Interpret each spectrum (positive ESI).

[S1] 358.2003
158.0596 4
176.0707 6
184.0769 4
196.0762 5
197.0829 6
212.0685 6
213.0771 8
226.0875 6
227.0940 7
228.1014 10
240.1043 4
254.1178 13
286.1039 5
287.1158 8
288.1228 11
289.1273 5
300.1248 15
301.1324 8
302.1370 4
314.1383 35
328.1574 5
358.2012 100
Tentative composition C21H28NO4+. Confidence 0.52. Eluted at 4.2 min.
Fragment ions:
  158.0596 = C10H8NO+
  176.0707 = C10H10NO2+
  184.0769 = C12H10NO+
  196.0762 = C13H10NO+
  212.0685 = C13H10NO2+
  226.0875 = C14H12NO2+
  228.1014 = C14H14NO2+
  240.1043 = C15H14NO2+
  254.1178 = C16H16NO2+
  288.1228 = C16H18NO4+ (C5H10 lost)
  300.1248 = C17H18NO4+ (C4H10 lost)
  314.1383 = C18H20NO4+ (C3H8 lost)
  328.1574 = C19H22NO4+ (C2H6 lost)
  358.2012 = precursor

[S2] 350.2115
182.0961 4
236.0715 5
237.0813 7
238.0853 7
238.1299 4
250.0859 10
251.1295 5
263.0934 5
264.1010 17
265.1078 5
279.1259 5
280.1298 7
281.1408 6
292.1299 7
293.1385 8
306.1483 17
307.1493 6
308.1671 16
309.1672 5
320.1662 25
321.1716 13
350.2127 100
Tentative composition C23H28NO2+. Confidence 0.56. Eluted at 4.2 min.
Fragment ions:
  182.0961 = C13H12N+
  236.0715 = C15H10NO2+
  238.0853 = C15H12NO2+
  250.0859 = C16H12NO2+
  264.1010 = C17H14NO2+ (C6H14 lost)
  292.1299 = C19H18NO2+ (C4H10 lost)
  306.1483 = C20H20NO2+ (C3H8 lost)
  308.1671 = C20H22NO2+ (C3H6 lost)
  320.1662 = C21H22NO2+ (C2H6 lost)
  350.2127 = precursor
Ranked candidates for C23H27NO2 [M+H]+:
  CCC1=CCC(C)(C)c2cc(N(CC)c3ccc(C(=O)O)cc3)ccc21 0.21
  CCOc1cc2c(c3c1OC(C)(C)C3)C(c1ccccc1)=NC(C)(C)C2 0.06
  CCN(c1ccc(C(=O)O)cc1)c1cc2c(cc1C)C(C)(C)CC=C2C 0.03
  something else 0.70

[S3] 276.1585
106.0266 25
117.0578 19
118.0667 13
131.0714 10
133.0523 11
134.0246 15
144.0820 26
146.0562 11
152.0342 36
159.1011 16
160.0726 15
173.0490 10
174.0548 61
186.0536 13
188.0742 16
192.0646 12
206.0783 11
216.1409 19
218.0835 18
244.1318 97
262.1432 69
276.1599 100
Tentative composition C16H22NO3+. Confidence 0.83. Eluted at 4.2 min.
Fragment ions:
  118.0667 = C8H8N+
  131.0714 = C6H11O3+
  134.0246 = C7H4NO2+
  144.0820 = C10H10N+
  152.0342 = C7H6NO3+
  159.1011 = C8H15O3+
  174.0548 = C10H8NO2+
  192.0646 = C10H10NO3+ (C6H12 lost)
  218.0835 = C12H12NO3+ (C4H10 lost)
  244.1318 = C15H18NO2+ (CH4O lost)
  262.1432 = C15H20NO3+ (CH2 lost)
  276.1599 = precursor

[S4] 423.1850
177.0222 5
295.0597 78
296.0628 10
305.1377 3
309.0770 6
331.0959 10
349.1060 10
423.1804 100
Tentative composition C25H27O6+. A better scan would help confirm this. Confidence 0.73. Eluted at 3.7 min.
Fragment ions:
  295.0597 = C17H11O5+
  309.0770 = C18H13O5+
  349.1060 = C21H17O5+ (C4H10O lost)
  423.1804 = precursor

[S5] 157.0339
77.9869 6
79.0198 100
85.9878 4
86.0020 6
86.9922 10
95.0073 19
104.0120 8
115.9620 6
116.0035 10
Tentative composition C4H13O2S2+. A better scan would help confirm this. Confidence 0.68. Eluted at 7.8 min.
Fragment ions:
  79.0198 = C2H7OS+ (C2H6OS lost)

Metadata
MS platform: Maxis II HD Bruker q-TOF
Run type: standard
Material: 4-(2-methyl-6-oxopyran-3-yl)butanoic acid
Dataset: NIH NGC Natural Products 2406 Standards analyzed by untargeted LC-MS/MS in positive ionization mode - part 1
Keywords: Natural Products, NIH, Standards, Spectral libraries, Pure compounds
